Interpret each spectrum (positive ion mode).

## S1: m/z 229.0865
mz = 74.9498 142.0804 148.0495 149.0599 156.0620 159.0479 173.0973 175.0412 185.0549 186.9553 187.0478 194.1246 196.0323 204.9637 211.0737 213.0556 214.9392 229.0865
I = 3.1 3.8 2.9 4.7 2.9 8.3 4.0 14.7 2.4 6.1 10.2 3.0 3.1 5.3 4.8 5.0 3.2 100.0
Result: Composition C14H13O3+; not identified further. Retention 4.7 min.

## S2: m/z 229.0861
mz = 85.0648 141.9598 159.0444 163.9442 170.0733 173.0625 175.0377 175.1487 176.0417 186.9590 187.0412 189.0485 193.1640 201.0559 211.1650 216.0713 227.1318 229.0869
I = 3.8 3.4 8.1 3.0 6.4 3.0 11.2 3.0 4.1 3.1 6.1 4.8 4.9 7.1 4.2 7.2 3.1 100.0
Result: C14H13O3+; most likely C14H12O3 as [M+H]+. No structure assigned. Retention 4.8 min.

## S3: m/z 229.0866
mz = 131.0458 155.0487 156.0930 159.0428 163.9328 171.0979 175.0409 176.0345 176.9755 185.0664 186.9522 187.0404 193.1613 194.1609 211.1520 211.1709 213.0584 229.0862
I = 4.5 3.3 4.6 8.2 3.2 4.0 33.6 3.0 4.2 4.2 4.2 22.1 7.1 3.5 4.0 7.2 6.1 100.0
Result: C14H13O3+; most likely C14H12O3 as [M+H]+. No structure assigned. Retention 4.8 min.

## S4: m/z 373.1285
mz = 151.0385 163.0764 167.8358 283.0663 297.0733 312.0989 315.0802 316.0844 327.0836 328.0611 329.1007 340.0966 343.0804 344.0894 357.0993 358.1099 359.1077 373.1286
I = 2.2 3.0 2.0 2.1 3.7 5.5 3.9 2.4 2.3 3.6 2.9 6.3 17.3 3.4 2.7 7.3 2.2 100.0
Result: C20H21O7+; most likely C20H20O7 as [M+H]+. No structure assigned. Likely class: Flavonoids. Retention 4.9 min.
Chance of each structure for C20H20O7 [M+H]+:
- Quercetin Pentamethyl Ether, COc1cc(OC)c2c(=O)c(OC)c(-c3ccc(OC)c(OC)c3)oc2c1 0.26
- 5,6,2',3',4'-Pentamethoxyflavone, COc1ccc(-c2cc(=O)c3c(OC)c(OC)ccc3o2)c(OC)c1OC 0.04
- COc1cc(OC)c2c(=O)cc(-c3cc(OC)c(OC)c(OC)c3)oc2c1 0.03
- not listed 0.67
Assigned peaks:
- 151.0385 C8H7O3+
- 163.0764 C10H11O2+
- 297.0733 C17H13O5+ loss of C3H8O2
- 327.0836 C18H15O6+ loss of C2H6O
- 329.1007 C18H17O6+ loss of C2H4O
- 343.0804 C18H15O7+ loss of C2H6
- 357.0993 C19H17O7+ loss of CH4
- 373.1286 C20H21O7+ precursor

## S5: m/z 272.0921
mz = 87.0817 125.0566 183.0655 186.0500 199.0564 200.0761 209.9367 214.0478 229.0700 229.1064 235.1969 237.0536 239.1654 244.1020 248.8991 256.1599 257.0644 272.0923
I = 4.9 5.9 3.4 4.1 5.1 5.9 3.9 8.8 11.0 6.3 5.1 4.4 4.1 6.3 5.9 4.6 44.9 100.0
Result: Composition C15H14NO4+; not identified further. This scan alone may not settle the call. Retention 5.0 min.

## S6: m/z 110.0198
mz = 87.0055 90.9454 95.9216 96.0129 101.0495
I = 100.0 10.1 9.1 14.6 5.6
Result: Probably not a sample metabolite as such: magnesium adduct ion, MgC2H4N3O+. This scan alone may not settle the call. Retention 5.0 min.

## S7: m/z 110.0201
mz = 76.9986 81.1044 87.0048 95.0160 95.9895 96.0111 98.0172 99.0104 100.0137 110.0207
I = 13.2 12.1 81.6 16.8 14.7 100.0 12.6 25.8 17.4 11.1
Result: Probably not a sample metabolite as such: magnesium adduct ion, MgC2H7O2Na+. This scan alone may not settle the call. Retention 5.1 min.

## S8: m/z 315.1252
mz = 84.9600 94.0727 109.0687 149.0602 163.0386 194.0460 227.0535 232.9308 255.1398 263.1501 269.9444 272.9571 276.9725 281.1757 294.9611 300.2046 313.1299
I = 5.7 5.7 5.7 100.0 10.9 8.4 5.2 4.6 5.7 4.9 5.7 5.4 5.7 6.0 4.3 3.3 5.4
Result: C18H19O5+; most likely C18H18O5 as [M+H]+. No structure assigned. This scan alone may not settle the call. Retention 5.2 min.
Chance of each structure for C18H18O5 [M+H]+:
- Diethylene glycol dibenzoate, O=C(OCCOCCOC(=O)c1ccccc1)c1ccccc1 0.23
- not listed 0.77
Assigned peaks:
- 149.0602 C9H9O2+
- 163.0386 C9H7O3+

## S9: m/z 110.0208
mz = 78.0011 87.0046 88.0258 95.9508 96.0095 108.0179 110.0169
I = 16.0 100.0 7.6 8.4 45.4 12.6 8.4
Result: Probably not a sample metabolite as such: magnesium adduct ion, MgC2H4N3O+. This scan alone may not settle the call. Retention 5.2 min.

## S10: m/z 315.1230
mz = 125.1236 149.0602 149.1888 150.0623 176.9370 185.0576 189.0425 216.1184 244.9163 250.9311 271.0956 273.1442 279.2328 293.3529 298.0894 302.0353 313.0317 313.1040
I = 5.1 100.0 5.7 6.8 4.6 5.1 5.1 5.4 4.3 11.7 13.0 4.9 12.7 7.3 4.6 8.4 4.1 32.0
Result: C18H19O5+; most likely C18H18O5 as [M+H]+. No structure assigned. This scan alone may not settle the call. Retention 5.2 min.
Chance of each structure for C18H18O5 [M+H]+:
- Diethylene glycol dibenzoate, O=C(OCCOCCOC(=O)c1ccccc1)c1ccccc1 0.34
- not listed 0.66
Assigned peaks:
- 149.0602 C9H9O2+
- 271.0956 C16H15O4+ loss of C2H4O

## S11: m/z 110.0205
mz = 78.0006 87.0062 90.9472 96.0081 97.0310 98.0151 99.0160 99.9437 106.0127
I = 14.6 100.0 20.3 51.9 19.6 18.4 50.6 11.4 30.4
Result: Probably not a sample metabolite as such: magnesium adduct ion, MgC2H4N3O+. This scan alone may not settle the call. Retention 5.2 min.

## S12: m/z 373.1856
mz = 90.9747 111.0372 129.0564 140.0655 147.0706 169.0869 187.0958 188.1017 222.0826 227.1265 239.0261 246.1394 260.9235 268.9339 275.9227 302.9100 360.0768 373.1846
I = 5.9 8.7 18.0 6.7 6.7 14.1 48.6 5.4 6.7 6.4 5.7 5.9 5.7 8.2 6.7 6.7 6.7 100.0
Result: Composition C18H29O8+; not identified further. This scan alone may not settle the call. Retention 5.2 min.

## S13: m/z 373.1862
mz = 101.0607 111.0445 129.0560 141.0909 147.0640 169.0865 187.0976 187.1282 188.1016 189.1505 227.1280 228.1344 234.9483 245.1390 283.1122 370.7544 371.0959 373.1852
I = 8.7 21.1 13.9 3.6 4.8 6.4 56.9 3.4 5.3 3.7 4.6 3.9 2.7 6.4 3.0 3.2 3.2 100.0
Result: Composition C18H29O8+; not identified further. This scan alone may not settle the call. Retention 5.2 min.
Assigned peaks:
- 101.0607 C5H9O2+
- 111.0445 C6H7O2+
- 141.0909 C8H13O2+
- 147.0640 C6H11O4+
- 169.0865 C9H13O3+
- 187.0976 C9H15O4+
- 227.1280 C12H19O4+
- 245.1390 C12H21O5+
- 373.1852 C18H29O8+ precursor

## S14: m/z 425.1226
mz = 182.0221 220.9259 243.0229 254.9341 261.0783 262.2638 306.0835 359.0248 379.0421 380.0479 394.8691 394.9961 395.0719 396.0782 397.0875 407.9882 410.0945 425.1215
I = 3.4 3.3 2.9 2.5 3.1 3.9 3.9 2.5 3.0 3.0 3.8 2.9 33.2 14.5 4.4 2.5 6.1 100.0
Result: Tentative composition C21H22NaO8+. Likely class: Flavonoids. Retention 5.2 min.
Assigned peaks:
- 395.0719 C19H16NaO8+ loss of C2H6
- 397.0875 C19H18NaO8+ loss of C2H4
- 425.1215 C21H22NaO8+ precursor

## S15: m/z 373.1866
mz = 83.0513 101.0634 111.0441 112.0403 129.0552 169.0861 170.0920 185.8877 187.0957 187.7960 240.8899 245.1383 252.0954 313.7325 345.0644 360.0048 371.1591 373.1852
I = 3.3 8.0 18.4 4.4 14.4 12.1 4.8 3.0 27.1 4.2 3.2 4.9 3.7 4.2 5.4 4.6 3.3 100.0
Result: Composition C18H29O8+; not identified further. This scan alone may not settle the call. Retention 5.2 min.
Assigned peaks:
- 111.0441 C6H7O2+
- 129.0552 C6H9O3+
- 169.0861 C9H13O3+
- 187.0957 C9H15O4+
- 245.1383 C12H21O5+
- 373.1852 C18H29O8+ precursor

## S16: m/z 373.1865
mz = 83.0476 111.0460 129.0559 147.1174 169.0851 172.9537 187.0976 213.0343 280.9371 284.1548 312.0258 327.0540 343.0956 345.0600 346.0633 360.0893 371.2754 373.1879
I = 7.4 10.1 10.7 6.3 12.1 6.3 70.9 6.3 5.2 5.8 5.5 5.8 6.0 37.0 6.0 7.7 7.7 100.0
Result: Composition C18H29O8+; not identified further. This scan alone may not settle the call. Retention 5.3 min.
Assigned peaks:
- 83.0476 C5H7O+
- 129.0559 C6H9O3+
- 147.1174 C11H15+
- 169.0851 C9H13O3+
- 187.0976 C9H15O4+
- 373.1879 C18H29O8+ precursor

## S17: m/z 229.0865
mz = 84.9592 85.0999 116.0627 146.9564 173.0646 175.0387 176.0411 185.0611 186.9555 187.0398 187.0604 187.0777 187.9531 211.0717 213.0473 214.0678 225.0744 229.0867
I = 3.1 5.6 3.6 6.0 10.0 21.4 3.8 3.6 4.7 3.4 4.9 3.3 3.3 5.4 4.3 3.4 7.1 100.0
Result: Tentative composition C14H13O3+. Retention 5.3 min.

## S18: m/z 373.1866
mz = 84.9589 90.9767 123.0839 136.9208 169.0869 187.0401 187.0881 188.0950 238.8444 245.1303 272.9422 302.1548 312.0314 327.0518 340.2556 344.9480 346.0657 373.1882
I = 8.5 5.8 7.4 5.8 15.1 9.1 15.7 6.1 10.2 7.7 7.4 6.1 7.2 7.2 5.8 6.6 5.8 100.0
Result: Composition C18H29O8+; not identified further. This scan alone may not settle the call. Retention 5.3 min.

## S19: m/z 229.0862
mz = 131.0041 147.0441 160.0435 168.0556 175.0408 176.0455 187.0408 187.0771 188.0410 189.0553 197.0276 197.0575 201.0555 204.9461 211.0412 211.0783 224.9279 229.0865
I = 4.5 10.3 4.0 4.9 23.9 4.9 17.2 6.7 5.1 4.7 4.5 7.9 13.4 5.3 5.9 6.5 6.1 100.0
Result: C14H13O3+; most likely C14H12O3 as [M+H]+. No structure assigned. Retention 5.3 min.

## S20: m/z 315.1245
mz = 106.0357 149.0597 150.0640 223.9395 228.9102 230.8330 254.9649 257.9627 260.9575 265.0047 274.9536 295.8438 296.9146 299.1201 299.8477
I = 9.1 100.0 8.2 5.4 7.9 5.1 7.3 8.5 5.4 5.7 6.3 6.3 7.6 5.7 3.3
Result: Tentatively Diethylene glycol dibenzoate, O=C(OCCOCCOC(=O)c1ccccc1)c1ccccc1 (C18H18O5, [M+H]+). This scan alone may not settle the call. Retention 5.3 min.
Chance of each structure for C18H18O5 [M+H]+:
- Diethylene glycol dibenzoate, O=C(OCCOCCOC(=O)c1ccccc1)c1ccccc1 0.63
- not listed 0.37
Assigned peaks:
- 149.0597 C9H9O2+

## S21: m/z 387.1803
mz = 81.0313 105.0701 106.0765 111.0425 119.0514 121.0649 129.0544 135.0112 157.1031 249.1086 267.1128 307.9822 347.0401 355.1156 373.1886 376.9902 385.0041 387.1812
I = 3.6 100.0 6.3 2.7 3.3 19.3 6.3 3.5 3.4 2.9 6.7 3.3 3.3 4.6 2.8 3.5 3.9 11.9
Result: Tentatively Cc1ccc(C2OC3COC(c4ccc(C)cc4)OC3C(C(O)CO)O2)cc1 (C22H26O6, [M+H]+). This scan alone may not settle the call. Retention 5.3 min.
Chance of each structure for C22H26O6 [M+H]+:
- Cc1ccc(C2OC3COC(c4ccc(C)cc4)OC3C(C(O)CO)O2)cc1 0.56
- Cc1ccc(COC2OC3COC(c4ccc(C)cc4)OC3C(O)C2O)cc1 0.04
- not listed 0.40
Assigned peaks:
- 105.0701 C8H9+
- 121.0649 C8H9O+
- 129.0544 C6H9O3+
- 387.1812 C22H27O6+ precursor

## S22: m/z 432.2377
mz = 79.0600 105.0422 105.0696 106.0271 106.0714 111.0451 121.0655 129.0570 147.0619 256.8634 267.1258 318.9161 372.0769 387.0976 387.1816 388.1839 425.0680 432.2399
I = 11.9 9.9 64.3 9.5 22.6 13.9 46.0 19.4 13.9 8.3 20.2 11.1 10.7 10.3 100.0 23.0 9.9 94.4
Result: Precursor loses C2H7N to 387.1816. Small ions: 111.0451 C6H7O2+. No formula scored well. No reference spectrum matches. Retention 5.3 min.

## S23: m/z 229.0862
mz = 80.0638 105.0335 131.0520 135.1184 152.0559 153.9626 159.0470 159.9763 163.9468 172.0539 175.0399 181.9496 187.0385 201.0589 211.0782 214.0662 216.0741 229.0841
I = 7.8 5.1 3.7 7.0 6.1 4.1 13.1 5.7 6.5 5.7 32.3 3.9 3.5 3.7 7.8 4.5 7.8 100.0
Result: Composition C14H13O3+; not identified further. Retention 5.3 min.

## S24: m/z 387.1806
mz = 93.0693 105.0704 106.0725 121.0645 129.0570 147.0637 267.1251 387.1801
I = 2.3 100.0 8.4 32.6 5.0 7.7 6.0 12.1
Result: Tentatively Cc1ccc(C2OC3COC(c4ccc(C)cc4)OC3C(C(O)CO)O2)cc1 (C22H26O6, [M+H]+). Retention 5.4 min.
Chance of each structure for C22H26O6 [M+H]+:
- Cc1ccc(C2OC3COC(c4ccc(C)cc4)OC3C(C(O)CO)O2)cc1 0.50
- Cc1ccc(C2OCC(C3OC(c4ccc(C)cc4)OC3C(O)CO)O2)cc1 0.05
- Cc1ccc(C2OCC(C(O)C(O)C3COC(c4ccc(C)cc4)O3)O2)cc1 0.04
- not listed 0.41
Assigned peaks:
- 105.0704 C8H9+
- 121.0645 C8H9O+
- 147.0637 C6H11O4+
- 387.1801 C22H27O6+ precursor

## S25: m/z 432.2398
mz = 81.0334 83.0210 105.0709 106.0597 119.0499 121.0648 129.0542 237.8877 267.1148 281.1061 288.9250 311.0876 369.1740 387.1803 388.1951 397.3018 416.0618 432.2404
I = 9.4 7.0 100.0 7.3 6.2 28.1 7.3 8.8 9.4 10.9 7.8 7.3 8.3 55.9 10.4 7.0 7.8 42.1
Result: Precursor loses C2H7N to 387.1803. Small ions: 105.0709 C8H9+. Tentative formulas, best first: C21H38NO6S+ 0.11. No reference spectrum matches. Retention 5.4 min.

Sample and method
Source: Citrus sinensis
MS platform: maXis 4G
Study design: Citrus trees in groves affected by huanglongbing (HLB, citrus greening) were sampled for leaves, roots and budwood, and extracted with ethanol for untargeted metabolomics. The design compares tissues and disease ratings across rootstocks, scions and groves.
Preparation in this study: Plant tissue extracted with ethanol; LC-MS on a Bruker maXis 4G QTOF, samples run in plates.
Sample metadata: material: Leaf; genotype: rootstock: 897 (Cleo x Flying Dragon Trifoliate); hlb disease rating: 1; health: Survivor; strain: Ruby Red
Title: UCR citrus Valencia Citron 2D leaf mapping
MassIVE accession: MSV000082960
